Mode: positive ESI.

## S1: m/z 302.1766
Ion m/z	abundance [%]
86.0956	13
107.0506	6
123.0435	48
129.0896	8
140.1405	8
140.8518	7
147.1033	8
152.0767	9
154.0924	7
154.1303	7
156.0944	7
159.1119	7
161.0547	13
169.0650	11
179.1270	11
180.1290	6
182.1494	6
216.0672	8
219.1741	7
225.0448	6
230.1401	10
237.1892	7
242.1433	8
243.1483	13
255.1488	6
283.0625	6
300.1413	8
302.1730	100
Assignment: Low-mass fragments fit 86.0956 C5H12N+. Often a marker: 86.0956 (leucine or isoleucine immonium); isomers are possible. It comes off at 4.3 min.

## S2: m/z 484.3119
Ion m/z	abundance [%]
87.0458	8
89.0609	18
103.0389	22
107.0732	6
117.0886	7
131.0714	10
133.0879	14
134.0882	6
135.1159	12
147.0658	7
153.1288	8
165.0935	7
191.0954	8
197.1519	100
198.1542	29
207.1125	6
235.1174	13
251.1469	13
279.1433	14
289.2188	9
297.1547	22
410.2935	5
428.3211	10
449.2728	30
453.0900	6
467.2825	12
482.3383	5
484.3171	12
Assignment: Precursor loses H2O + NH3 to 449.2728. Low-mass fragments fit 147.0658 C7H7N4+, 135.1159 C10H15+, 103.0389 C4H7O3+. It comes off at 4.5 min.

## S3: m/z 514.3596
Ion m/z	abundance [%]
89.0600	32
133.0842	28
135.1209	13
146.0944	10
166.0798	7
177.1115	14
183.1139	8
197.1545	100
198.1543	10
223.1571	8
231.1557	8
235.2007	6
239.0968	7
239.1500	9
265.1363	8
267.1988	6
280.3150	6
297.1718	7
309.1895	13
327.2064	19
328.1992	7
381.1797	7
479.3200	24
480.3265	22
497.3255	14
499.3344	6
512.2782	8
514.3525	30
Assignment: Low-mass fragments fit 89.0600 C4H9O2+. Often a marker: 89.0600 (polyethylene glycol unit); isomers are possible. It comes off at 4.5 min.

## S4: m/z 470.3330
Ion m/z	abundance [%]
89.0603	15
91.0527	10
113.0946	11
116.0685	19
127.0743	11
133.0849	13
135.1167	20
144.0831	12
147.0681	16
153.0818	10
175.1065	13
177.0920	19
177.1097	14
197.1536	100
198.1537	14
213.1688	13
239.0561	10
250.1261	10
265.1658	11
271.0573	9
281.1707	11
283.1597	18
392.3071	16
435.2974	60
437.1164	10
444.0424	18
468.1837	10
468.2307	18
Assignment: Low-mass fragments fit 135.1167 C10H15+. It comes off at 4.5 min.

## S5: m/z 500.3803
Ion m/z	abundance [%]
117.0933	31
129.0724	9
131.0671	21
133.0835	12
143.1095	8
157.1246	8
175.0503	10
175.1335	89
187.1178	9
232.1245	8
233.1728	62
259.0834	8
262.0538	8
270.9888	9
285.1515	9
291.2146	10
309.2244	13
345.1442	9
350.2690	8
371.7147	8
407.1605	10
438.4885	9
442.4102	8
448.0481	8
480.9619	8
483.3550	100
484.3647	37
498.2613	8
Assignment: Composition C24H54NO9+; not identified further. A better scan would help confirm this. It comes off at 4.4 min.

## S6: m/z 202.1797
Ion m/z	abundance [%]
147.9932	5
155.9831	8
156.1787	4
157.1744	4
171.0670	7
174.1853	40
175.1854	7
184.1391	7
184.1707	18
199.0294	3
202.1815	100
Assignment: Precursor loses CO to 174.1853. Low-mass fragments fit 174.1853 C10H24NO+. It comes off at 4.3 min.

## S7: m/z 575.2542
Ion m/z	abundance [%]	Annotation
115.0778	7
133.0906	10
221.0689	7
238.1050	10
248.0835	12
250.1001	64	C14H15FO3+•
251.1058	18
262.1037	10
276.0845	8
276.1147	21
292.1519	35
328.1343	7	C19H19FNO3+
359.1720	7
362.1562	9
362.1900	7
380.1690	19
420.1914	7
429.2250	8	C25H33O6+
440.1546	7
440.2214	100
441.2220	27
460.2532	9
466.2089	18	C26H30N2O6+•
467.1942	10	C29H27N2O4+
529.2124	7	C31H30FN2O5+
540.2533	7
573.2845	12
575.2541	89	C33H36FN2O6+ (precursor)
Assignment: [M+H]+ of C33H35FN2O6; a weak lead is CC(C)c1c(C(=O)Nc2cccc(O)c2)c(-c2ccccc2)c(-c2ccc(F)cc2)n1CCC(O)CC(O)CC(=O)O or something close to it. Class: Pyrroles. (p = 0.51). It comes off at 4.4 min.
Structure candidates for C33H35FN2O6 [M+H]+, most likely first: ortho-Hydroxyatorvastatin, CC(C)c1c(C(=O)Nc2ccccc2O)c(-c2ccccc2)c(-c2ccc(F)cc2)n1CCC(O)CC(O)CC(=O)O: 30% | para-Hydroxyatorvastatin, CC(C)c1c(C(=O)Nc2ccc(O)cc2)c(-c2ccccc2)c(-c2ccc(F)cc2)n1CCC(O)CC(O)CC(=O)O: 30% | CC(C)c1c(C(=O)Nc2cccc(O)c2)c(-c2ccccc2)c(-c2ccc(F)cc2)n1CCC(O)CC(O)CC(=O)O: 6% | none of these: 34%

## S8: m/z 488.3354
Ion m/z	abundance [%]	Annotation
121.0626	4
133.1010	5
145.0958	4
161.0940	6
161.1292	10
163.1103	5
164.1028	4
165.0900	4	C10H13O2+
186.1473	4
271.2045	25	C19H27O+
272.2079	8
273.2296	5
326.2419	3
381.2817	6
396.3187	3
403.1454	6
410.3066	11
411.2935	5
412.3030	5	C23H42NO5+
428.3160	40	C27H42NO3+
429.3194	4
431.2575	4
442.2576	3
470.3272	12
470.4907	3
485.2867	3
486.3195	4
488.3357	100	C29H46NO5+ (precursor)
Assignment: Composition C29H46NO5+; not identified further. A better scan would help confirm this. (p = 0.93). It comes off at 4.4 min.

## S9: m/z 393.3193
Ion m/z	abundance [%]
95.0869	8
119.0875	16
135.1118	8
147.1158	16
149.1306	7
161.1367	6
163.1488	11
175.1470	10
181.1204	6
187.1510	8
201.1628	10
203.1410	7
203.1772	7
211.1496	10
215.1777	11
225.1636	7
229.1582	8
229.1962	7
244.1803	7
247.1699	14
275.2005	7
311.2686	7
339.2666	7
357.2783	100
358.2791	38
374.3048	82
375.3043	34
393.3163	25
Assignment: Low-mass fragments fit 147.1158 C11H15+, 135.1118 C5H15N2O2+. It comes off at 4.3 min.

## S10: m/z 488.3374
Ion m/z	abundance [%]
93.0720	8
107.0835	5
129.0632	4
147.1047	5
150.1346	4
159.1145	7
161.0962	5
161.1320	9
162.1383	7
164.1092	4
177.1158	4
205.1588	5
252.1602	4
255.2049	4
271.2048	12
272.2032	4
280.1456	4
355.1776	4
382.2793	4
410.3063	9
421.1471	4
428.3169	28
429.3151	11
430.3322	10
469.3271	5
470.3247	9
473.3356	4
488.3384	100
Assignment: Composition C29H46NO5+; not identified further. It comes off at 4.4 min.

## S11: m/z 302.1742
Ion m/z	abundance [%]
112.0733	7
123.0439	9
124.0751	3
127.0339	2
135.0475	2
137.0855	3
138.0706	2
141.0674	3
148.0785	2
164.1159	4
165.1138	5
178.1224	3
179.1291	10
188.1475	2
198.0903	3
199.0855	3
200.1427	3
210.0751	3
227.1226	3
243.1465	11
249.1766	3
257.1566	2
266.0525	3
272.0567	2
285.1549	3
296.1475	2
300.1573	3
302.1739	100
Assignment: Tentative composition C18H24NO3+. A better scan would help confirm this. It comes off at 4.3 min.

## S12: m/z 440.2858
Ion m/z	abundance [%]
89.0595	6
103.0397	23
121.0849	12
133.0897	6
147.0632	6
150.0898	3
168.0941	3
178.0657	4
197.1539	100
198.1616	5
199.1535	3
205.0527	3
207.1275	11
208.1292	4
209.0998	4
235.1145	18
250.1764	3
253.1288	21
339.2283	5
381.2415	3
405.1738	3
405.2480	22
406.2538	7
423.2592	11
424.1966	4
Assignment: Precursor loses NH3 to 423.2592, H2O + NH3 to 405.2480. Low-mass fragments fit 89.0595 C4H9O2+. It comes off at 4.5 min.

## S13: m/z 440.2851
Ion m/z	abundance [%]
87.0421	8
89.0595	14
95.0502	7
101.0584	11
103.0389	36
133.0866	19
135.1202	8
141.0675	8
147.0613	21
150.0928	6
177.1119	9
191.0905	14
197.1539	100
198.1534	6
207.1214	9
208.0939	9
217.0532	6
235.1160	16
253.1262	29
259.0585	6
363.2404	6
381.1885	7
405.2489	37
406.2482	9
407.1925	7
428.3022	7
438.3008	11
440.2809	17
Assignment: Low-mass fragments fit 103.0389 C4H7O3+, 89.0595 C4H9O2+. It comes off at 4.5 min.

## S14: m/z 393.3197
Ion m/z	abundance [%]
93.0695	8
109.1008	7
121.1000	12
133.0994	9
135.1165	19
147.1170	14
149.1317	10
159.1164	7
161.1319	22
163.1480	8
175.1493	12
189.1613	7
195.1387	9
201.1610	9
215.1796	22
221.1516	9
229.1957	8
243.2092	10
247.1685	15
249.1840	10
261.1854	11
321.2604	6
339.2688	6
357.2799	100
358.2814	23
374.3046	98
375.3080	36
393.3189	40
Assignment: Low-mass fragments fit 163.1480 C12H19+, 161.1319 C12H17+, 159.1164 C12H15+, 149.1317 C11H17+, 147.1170 C11H15+, 135.1165 C10H15+, 109.1008 C8H13+, 93.0695 C7H9+. It comes off at 4.4 min.

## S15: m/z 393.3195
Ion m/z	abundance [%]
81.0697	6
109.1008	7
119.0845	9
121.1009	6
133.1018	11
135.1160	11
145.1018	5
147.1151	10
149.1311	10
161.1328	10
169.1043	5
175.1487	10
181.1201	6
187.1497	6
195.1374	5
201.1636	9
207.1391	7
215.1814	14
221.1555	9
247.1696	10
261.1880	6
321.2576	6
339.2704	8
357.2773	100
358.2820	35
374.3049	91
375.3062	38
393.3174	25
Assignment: Low-mass fragments fit 135.1160 C10H15+, 121.1009 C9H13+, 119.0845 C9H11+, 109.1008 C8H13+, 81.0697 C6H9+. It comes off at 4.4 min.

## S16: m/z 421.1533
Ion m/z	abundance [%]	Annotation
171.0678	10	C8H12ClN2+
179.0736	4
180.0810	18	C13H10N+
190.0653	9	C14H8N+
192.0777	14
205.0770	12	C13H14Cl+
206.0836	15	C14H10N2+•
207.0910	100	C14H11N2+
208.0945	9
235.0968	11	C14H11N4+
258.1044	3
377.1526	15
405.1586	28
406.1630	4
Assignment: [M+H]+ of C22H21ClN6O; best candidate, uncertain: Losartan Carboxaldehyde, CCCCc1nc(Cl)c(C=O)n1Cc1ccc(-c2ccccc2-c2nn[nH]n2)cc1. (p = 0.58). It comes off at 4.3 min.
Structure candidates for C22H21ClN6O [M+H]+, most likely first: Losartan Carboxaldehyde, CCCCc1nc(Cl)c(C=O)n1Cc1ccc(-c2ccccc2-c2nn[nH]n2)cc1: 58% | none of these: 42%

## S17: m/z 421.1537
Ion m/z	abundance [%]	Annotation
171.0677	10	C8H12ClN2+
179.0714	3
180.0807	17	C13H10N+
190.0654	8	C14H8N+
192.0789	12
205.0756	12	C14H9N2+
206.0832	12	C14H10N2+•
207.0915	100	C14H11N2+
208.0939	9
235.0969	10	C14H11N4+
258.1023	3
377.1525	12
405.1583	26
406.1609	3
Assignment: [M+H]+ of C22H21ClN6O; best candidate, uncertain: Losartan Carboxaldehyde, CCCCc1nc(Cl)c(C=O)n1Cc1ccc(-c2ccccc2-c2nn[nH]n2)cc1. Class: Azoles. (p = 0.57). It comes off at 4.3 min.
Structure candidates for C22H21ClN6O [M+H]+, most likely first: Losartan Carboxaldehyde, CCCCc1nc(Cl)c(C=O)n1Cc1ccc(-c2ccccc2-c2nn[nH]n2)cc1: 57% | none of these: 43%

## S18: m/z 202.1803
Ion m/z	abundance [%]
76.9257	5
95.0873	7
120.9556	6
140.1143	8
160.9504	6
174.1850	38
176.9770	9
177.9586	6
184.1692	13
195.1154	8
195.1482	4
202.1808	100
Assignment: Ion C11H24NO2+, likely [M+H]+ of C11H23NO2; structure open. It comes off at 4.3 min.

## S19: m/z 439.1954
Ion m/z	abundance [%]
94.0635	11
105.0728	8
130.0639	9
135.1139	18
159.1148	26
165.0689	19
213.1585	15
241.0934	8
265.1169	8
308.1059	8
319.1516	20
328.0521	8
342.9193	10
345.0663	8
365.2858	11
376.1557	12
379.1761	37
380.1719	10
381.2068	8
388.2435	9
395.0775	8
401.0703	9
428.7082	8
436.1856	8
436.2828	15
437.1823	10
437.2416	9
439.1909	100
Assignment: Tentative composition C20H32NaO9+. A better scan would help confirm this. It comes off at 4.3 min.

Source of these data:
Sample origin: Homo sapiens
Mass spectrometer: maXis impact HD
This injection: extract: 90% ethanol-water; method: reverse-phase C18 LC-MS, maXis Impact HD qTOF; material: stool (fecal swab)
Title: American Gut Phase 1 - Metabolomics
Keywords: human, stool, fecal, metabolome
Accession: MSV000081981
